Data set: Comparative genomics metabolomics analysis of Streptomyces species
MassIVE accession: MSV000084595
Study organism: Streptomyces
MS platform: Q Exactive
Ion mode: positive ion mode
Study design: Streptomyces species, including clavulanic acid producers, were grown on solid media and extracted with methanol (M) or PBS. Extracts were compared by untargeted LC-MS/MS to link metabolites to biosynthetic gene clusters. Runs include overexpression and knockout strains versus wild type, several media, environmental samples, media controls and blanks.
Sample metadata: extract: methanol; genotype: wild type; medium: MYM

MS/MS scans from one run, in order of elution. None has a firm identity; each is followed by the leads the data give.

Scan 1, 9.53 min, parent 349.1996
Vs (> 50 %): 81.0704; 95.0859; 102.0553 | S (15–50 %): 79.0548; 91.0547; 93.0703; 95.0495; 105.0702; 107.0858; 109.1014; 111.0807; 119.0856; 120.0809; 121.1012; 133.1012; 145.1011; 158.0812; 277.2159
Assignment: By mass alone: 158.0812 C7H12NO3+, 145.1011 C11H13+, 133.1012 C10H13+, 121.1012 C9H13+, 120.0809 C8H10N+, 119.0856 C9H11+, 111.0807 C7H11O+, 109.1014 C8H13+, 107.0858 C8H11+, 105.0702 C8H9+, 102.0553 C4H8NO2+, 95.0859 C7H11+, 95.0495 C6H7O+, 93.0703 C7H9+, 91.0547 C7H7+, 81.0704 C6H9+, 79.0548 C6H7+. Possible markers: 120.0809 (phenylalanine immonium), 91.0547 (benzyl or tropylium). Formula: undetermined. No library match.

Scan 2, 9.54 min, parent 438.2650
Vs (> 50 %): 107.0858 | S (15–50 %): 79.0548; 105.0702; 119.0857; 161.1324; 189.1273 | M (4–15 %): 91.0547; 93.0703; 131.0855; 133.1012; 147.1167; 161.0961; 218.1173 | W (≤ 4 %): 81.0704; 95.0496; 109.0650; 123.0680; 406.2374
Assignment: Ion formula probably C27H36NO4+. Another ion of the same compound would help confirm this. (p = 0.63).
Peak formulas, by exact mass: 79.0548 C6H7+; 91.0547 C7H7+; 93.0703 C7H9+; 105.0702 C8H9+; 107.0858 C8H11+; 119.0857 C9H11+; 131.0855 C10H11+; 133.1012 C10H13+; 147.1167 C11H15+; 161.0961 C11H13O+; 161.1324 C12H17+; 189.1273 C13H17O+; 218.1173 C13H16NO2+

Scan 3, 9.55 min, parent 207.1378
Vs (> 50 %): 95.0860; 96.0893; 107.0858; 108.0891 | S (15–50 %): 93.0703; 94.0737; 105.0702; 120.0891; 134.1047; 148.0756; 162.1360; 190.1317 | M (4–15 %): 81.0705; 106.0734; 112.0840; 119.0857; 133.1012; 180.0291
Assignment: Likely formula C13H18O2 ([M+H]+, ion C13H19O2+). Much of the strong signal is not assigned to this ion.

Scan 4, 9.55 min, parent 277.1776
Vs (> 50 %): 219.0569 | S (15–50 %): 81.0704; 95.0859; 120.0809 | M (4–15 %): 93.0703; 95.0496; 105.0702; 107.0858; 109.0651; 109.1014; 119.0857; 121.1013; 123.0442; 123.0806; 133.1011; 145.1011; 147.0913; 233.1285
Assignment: By mass alone: 123.0806 C8H11O+, 121.1013 C9H13+, 109.1014 C8H13+, 109.0651 C7H9O+, 107.0858 C8H11+, 95.0859 C7H11+, 95.0496 C6H7O+, 93.0703 C7H9+, 81.0704 C6H9+. Formula: undetermined. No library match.

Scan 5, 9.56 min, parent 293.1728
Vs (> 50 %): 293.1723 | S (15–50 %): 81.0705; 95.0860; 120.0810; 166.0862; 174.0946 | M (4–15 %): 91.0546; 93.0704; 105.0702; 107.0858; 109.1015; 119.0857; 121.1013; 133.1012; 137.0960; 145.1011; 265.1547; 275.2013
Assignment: By mass alone: 145.1011 C11H13+, 137.0960 C9H13O+, 121.1013 C9H13+, 120.0810 C8H10N+, 109.1015 C8H13+, 107.0858 C8H11+, 95.0860 C7H11+, 93.0704 C7H9+, 91.0546 C7H7+, 81.0705 C6H9+. Possible markers: 120.0810 (phenylalanine immonium), 91.0546 (benzyl or tropylium). Formula: undetermined. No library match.

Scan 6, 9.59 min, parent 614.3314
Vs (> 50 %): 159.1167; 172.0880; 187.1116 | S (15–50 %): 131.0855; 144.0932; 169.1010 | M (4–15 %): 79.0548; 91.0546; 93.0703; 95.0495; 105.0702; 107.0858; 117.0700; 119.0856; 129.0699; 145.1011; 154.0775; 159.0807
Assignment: Ion formula probably C34H48NO9+. (p = 0.61).
Peak formulas, by exact mass: 79.0548 C6H7+; 91.0546 C7H7+; 93.0703 C7H9+; 95.0495 C6H7O+; 105.0702 C8H9+; 107.0858 C8H11+; 117.0700 C9H9+; 119.0856 C9H11+; 129.0699 C10H9+; 131.0855 C10H11+; 144.0932 C11H12+•; 145.1011 C11H13+; 159.0807 C11H11O+; 159.1167 C12H15+; 169.1010 C13H13+; 172.0880 C12H12O+•; 187.1116 C13H15O+

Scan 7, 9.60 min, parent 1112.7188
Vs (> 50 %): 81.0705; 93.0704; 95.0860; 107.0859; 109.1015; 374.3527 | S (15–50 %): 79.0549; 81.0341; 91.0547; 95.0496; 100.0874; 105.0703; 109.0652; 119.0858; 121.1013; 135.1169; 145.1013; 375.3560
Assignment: [M+H-H2O]+ of C58H103N3O18; a weak lead is CNC(=N)NCCCCCC=C(C)CC(C)C1OC(=O)C(C)C(O)C=CC(C)C(O)CC(O)C(C)C(O)CCC(C)C(O)CC2(O)OC(CC(O)CC(OC(=O)CC(=O)O)CC(O)C(C)C(O)C(C)=CCCC1C)CC(O)C2O or something close to it. (p = 0.51).
Peak formulas, by exact mass: 79.0549 C6H7+; 81.0341 C5H5O+; 81.0705 C6H9+; 91.0547 C7H7+; 93.0704 C7H9+; 95.0496 C6H7O+; 95.0860 C7H11+; 100.0874 C4H10N3+; 105.0703 C8H9+; 107.0859 C8H11+; 109.0652 C7H9O+; 109.1015 C8H13+; 119.0858 C9H11+; 121.1013 C9H13+; 135.1169 C10H15+; 145.1013 C11H13+; 374.3527 C24H44N3+

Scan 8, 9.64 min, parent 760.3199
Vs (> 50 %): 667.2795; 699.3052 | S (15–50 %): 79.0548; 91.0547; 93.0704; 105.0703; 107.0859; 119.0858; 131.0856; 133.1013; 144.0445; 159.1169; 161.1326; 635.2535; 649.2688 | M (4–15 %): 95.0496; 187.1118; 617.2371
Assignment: By mass alone: 161.1326 C12H17+, 159.1169 C12H15+, 133.1013 C10H13+, 131.0856 C10H11+, 119.0858 C9H11+, 107.0859 C8H11+, 105.0703 C8H9+, 95.0496 C6H7O+, 93.0704 C7H9+, 91.0547 C7H7+, 79.0548 C6H7+. Possible markers: 91.0547 (benzyl or tropylium). Formula: undetermined. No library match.
